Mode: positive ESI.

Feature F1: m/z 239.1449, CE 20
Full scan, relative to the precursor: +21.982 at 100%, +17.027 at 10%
45.0335 100 C2H5O+ (loss of C8H18O5)
46.0662 19
89.0569 20
90.9476 13
101.0283 14
178.1289 13
198.0243 15
Call: [M+H]+ of C10H22O6; best candidate, uncertain: pentaethylene glycol, OCCOCCOCCOCCOCCO. A better scan would help confirm this. Estimated probability 0.59. RT 23.6 min.
Chance of each structure for C10H22O6 [M+H]+: 0.59 pentaethylene glycol, OCCOCCOCCOCCOCCO; 0.41 other

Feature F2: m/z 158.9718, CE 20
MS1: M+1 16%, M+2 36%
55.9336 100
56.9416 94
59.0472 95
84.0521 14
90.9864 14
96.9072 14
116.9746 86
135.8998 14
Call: Likely inorganic or metal-containing ion. Estimated probability 0.80. RT 23.6 min.

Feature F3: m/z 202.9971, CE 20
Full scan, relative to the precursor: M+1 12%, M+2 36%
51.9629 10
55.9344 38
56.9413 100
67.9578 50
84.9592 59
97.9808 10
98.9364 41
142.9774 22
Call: Likely inorganic or metal-containing ion. A better scan would help confirm this. Estimated probability 0.78. RT 23.7 min.

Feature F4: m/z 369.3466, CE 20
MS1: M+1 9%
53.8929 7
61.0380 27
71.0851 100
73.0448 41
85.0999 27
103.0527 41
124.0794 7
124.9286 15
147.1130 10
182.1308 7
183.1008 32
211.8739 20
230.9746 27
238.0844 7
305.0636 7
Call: By mass alone: 85.0999 C6H13+, 71.0851 C5H11+. RT 23.7 min.

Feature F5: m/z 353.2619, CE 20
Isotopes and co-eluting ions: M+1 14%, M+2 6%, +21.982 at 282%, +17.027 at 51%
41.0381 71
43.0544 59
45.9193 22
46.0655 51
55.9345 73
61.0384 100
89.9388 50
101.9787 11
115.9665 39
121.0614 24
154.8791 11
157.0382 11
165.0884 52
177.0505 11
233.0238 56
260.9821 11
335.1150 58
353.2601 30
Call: By mass alone: 46.0655 C2H8N+, 43.0544 C3H7+, 41.0381 C3H5+. RT 23.7 min.

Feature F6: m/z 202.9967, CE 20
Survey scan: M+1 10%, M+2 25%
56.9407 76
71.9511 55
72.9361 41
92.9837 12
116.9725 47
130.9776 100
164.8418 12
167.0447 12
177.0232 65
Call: Likely inorganic or metal-containing ion. Estimated probability 0.65. RT 23.7 min.

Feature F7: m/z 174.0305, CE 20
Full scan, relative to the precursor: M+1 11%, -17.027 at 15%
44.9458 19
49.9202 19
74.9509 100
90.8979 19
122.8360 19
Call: Likely inorganic or metal-containing ion. Estimated probability 0.65. RT 23.7 min.

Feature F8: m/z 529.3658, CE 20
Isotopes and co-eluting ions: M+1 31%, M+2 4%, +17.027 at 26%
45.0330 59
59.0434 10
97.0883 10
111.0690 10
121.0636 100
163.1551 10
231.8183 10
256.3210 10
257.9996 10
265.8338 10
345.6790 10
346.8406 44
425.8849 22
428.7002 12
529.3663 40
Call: By mass alone: 163.1551 C6H19N4O+, 45.0330 C2H5O+. RT 23.7 min.

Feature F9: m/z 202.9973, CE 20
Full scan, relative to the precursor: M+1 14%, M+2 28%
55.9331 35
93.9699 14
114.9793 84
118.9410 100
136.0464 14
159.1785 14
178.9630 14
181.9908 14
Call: Likely inorganic or metal-containing ion. Estimated probability 0.65. RT 23.7 min.

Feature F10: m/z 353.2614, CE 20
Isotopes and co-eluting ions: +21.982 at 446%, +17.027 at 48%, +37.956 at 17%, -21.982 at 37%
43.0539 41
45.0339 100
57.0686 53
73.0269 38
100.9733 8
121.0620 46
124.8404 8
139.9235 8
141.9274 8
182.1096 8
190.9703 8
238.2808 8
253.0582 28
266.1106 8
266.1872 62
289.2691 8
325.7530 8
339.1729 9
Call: By mass alone: 73.0269 C3H5O2+, 57.0686 C4H9+, 45.0339 C2H5O+, 43.0539 C3H7+. RT 23.7 min.

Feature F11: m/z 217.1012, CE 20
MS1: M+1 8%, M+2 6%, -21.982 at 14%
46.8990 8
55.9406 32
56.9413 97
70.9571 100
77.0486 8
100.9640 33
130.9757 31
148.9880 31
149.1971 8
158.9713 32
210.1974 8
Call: Likely inorganic or metal-containing ion. A better scan would help confirm this. Estimated probability 0.78. RT 23.7 min.

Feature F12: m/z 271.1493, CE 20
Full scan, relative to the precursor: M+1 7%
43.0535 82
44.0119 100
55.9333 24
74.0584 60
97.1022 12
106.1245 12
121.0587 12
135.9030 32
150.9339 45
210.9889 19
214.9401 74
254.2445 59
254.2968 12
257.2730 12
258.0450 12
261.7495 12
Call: By mass alone: 97.1022 C7H13+, 74.0584 C3H8NO+, 43.0535 C3H7+. RT 23.7 min.

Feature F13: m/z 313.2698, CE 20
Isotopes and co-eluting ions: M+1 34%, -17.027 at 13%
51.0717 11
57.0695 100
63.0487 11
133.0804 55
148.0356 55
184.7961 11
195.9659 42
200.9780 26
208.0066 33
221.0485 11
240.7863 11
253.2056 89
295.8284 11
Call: Tentative composition C19H37O3+. A better scan would help confirm this. Some main peaks are unassigned, so the spectrum may be mixed. RT 23.7 min.

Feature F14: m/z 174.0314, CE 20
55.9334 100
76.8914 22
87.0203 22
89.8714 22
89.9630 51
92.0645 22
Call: Likely inorganic or metal-containing ion. Estimated probability 0.65. The spectrum may be mixed. RT 23.7 min.

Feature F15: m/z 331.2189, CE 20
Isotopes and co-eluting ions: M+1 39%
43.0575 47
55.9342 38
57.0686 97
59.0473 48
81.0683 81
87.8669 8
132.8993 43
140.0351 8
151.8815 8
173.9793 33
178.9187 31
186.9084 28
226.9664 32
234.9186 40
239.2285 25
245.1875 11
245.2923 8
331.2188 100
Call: By mass alone: 59.0473 C3H7O+, 57.0686 C4H9+. RT 23.7 min.

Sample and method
Organism or sample type: Homo sapiens
Instrument: Bruker TIMS tof MS
Material: urine
Extract: untreated raw urine
Sample metadata: factor: Metabolite peak Area; sample source: Urine; chromatography: Reversed phase; Bruker Intensity Solo 1.8 C18-2 (2.1 × 100 mm 1.8 μm 90 Å)
Title: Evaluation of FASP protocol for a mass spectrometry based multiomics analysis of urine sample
